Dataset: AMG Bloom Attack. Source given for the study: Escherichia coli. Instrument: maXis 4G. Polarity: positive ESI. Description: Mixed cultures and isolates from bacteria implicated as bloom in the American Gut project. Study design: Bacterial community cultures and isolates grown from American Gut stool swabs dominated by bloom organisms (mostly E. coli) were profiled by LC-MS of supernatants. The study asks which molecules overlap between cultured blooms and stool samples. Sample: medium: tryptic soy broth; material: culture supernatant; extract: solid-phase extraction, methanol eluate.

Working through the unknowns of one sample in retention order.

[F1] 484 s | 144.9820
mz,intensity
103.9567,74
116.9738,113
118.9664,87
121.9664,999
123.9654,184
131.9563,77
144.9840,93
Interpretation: Reads as inorganic or metal-containing ion.

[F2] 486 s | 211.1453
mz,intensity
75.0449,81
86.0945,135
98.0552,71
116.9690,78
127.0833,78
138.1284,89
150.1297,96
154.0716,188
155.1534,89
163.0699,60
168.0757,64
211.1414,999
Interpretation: [M+H]+ of C11H18N2O2; a weak lead is Cyclo(proline-leucine), CC(C)CC1NC(=O)C2CCCN2C1=O or something close to it.

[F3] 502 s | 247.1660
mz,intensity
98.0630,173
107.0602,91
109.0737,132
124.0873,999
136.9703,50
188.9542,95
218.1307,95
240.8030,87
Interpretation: Tentative composition C12H19N6+. This scan alone may not settle the call.
Peaks: 107.0602 C6H7N2+ | 124.0873 C6H10N3+

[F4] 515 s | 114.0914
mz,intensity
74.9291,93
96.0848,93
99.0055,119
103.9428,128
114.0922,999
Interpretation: The ion is C6H12NO+.

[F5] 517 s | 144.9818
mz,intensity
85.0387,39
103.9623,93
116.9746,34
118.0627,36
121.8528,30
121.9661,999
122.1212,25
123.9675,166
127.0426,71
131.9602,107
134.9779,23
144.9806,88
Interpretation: Reads as inorganic or metal-containing ion.

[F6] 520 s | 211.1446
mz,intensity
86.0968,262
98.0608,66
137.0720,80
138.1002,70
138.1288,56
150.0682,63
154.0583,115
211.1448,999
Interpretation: C11H19N2O2+; most likely C11H18N2O2 as [M+H]+. No structure assigned.
Peaks: 86.0968 C5H12N+ | 98.0608 C5H8NO+ | 137.0720 C7H9N2O+ (C4H10O lost) | 138.1288 C9H16N+ (C2H3NO2 lost) | 211.1448 precursor

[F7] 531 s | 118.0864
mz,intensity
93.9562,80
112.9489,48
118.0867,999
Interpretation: Tentative composition C5H12NO2+. This scan alone may not settle the call.

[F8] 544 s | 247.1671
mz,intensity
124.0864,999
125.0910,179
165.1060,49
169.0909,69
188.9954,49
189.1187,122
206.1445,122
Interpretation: The ion is C12H19N6+. This scan alone may not settle the call.
Peaks: 124.0864 C6H10N3+

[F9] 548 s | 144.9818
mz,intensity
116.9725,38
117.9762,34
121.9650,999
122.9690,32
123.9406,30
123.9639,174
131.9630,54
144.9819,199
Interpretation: Reads as inorganic or metal-containing ion.

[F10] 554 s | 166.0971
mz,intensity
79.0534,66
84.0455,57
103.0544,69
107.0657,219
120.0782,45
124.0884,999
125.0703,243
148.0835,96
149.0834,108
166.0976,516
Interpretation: C8H12N3O+; most likely C8H11N3O as [M+H]+. No structure assigned.

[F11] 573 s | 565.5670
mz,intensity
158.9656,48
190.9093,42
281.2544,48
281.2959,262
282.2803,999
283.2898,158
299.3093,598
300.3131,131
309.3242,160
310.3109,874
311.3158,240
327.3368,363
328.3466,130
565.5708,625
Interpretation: [M+H]+ of C36H72N2O2; probably N-[2-(hexadecanoylamino)ethyl]octadecanamide, CCCCCCCCCCCCCCCCCC(=O)NCCNC(=O)CCCCCCCCCCCCCCC or a near isomer.
Possible structures for C36H72N2O2 [M+H]+ (probability): 71% N-[2-(hexadecanoylamino)ethyl]octadecanamide, CCCCCCCCCCCCCCCCCC(=O)NCCNC(=O)CCCCCCCCCCCCCCC | 29% none of these
Peaks: 281.2959 C18H37N2+ | 282.2803 C18H36NO+ | 309.3242 C20H41N2+ | 310.3109 C20H40NO+ | 327.3368 C20H43N2O+ | 565.5708 precursor

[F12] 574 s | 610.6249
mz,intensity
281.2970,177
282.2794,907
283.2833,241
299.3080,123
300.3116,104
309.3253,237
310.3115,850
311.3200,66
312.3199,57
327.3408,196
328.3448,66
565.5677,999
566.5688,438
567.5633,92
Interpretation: Tentative composition C38H80N3O2+. Another ion of the same compound would help confirm this.
Peaks: 281.2970 C18H37N2+ | 282.2794 C18H36NO+ | 299.3080 C18H39N2O+ | 309.3253 C20H41N2+ | 310.3115 C20H40NO+ | 565.5677 C36H73N2O2+ (C2H7N lost)

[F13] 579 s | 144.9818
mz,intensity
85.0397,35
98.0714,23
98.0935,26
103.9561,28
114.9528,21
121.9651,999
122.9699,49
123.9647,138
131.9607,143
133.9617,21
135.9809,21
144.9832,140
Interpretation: Reads as inorganic or metal-containing ion.

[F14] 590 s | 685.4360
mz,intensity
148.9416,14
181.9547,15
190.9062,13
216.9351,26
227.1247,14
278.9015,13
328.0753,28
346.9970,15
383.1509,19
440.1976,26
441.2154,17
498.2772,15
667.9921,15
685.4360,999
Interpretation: Tentative composition C42H63NaO4P+. Another ion of the same compound would help confirm this.

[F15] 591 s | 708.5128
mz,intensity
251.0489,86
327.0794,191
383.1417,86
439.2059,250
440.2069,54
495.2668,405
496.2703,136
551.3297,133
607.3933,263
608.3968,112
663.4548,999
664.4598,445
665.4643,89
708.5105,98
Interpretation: Losses from the precursor: C2H7N to 663.4548. Ranked ion formulas (unconfirmed): C37H75NO9P+ (score 0.14, explains 100%). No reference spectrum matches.

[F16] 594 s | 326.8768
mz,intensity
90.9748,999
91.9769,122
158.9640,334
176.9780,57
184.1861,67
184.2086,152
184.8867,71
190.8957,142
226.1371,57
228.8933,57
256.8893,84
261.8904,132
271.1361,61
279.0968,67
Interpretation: Reads as salt cluster ion (C2H6O6Cl2Na4K+).

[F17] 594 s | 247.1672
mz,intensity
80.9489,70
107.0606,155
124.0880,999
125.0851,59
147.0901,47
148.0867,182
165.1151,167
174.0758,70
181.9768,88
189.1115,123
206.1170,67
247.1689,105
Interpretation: Tentative composition C12H19N6+.
Peaks: 107.0606 C6H7N2+ | 124.0880 C6H10N3+ | 147.0901 C9H11N2+ | 148.0867 C8H10N3+ (C4H9N3 lost) | 174.0758 C8H8N5+ (C4H11N lost) | 189.1115 C10H13N4+ (C2H6N2 lost) | 247.1689 precursor

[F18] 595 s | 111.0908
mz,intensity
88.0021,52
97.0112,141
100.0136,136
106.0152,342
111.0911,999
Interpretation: Tentative composition C6H11N2+. This scan alone may not settle the call.

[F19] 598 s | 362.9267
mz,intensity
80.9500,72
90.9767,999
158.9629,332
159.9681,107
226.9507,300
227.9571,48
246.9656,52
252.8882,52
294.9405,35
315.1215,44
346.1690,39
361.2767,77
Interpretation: Reads as inorganic or metal-containing ion.

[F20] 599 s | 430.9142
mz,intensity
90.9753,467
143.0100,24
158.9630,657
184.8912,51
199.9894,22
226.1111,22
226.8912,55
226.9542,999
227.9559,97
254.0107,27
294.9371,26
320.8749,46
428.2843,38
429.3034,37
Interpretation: Reads as inorganic or metal-containing ion.

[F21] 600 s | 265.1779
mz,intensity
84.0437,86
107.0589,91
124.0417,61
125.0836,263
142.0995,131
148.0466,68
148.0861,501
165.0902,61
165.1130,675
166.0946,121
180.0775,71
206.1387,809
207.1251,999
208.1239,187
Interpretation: Tentative composition C12H21N6O+. Another ion of the same compound would help confirm this.
Peaks: 84.0437 C4H6NO+ | 107.0589 C6H7N2+ | 148.0861 C8H10N3+ | 165.1130 C8H13N4+ | 206.1387 C10H16N5+ (C2H5NO lost) | 207.1251 C10H15N4O+ (C2H6N2 lost)

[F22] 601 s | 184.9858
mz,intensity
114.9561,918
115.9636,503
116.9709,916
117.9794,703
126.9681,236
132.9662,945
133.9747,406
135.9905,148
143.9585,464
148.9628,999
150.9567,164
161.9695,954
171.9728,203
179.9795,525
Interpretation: Reads as inorganic or metal-containing ion.

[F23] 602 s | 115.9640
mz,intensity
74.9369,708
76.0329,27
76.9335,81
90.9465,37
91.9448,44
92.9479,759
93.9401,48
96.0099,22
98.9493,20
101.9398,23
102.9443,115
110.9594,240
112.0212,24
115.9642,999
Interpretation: Reads as inorganic or metal-containing ion.

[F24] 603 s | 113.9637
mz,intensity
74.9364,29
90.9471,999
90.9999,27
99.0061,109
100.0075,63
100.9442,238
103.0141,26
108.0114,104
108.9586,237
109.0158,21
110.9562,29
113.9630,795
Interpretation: Reads as inorganic or metal-containing ion.

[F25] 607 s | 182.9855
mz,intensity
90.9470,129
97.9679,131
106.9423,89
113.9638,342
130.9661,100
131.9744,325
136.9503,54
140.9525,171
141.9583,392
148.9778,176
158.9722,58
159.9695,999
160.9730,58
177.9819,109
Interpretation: Reads as inorganic or metal-containing ion. This scan alone may not settle the call.

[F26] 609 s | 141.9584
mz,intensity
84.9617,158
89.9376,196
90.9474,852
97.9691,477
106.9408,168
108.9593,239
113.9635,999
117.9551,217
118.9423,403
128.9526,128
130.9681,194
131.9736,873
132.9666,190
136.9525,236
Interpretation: Reads as inorganic or metal-containing ion.

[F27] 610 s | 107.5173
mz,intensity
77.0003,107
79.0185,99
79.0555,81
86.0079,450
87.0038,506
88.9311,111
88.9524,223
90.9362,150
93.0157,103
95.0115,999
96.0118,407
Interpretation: Formula: undetermined. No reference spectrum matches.

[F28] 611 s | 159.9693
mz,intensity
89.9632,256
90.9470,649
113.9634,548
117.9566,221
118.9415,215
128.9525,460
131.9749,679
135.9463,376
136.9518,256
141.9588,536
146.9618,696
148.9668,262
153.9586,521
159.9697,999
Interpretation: Reads as inorganic or metal-containing ion. This scan alone may not settle the call.

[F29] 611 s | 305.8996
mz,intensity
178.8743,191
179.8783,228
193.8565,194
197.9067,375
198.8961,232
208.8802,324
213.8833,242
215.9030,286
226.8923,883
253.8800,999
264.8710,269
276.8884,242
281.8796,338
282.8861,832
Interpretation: Reads as inorganic or metal-containing ion. This scan alone may not settle the call.
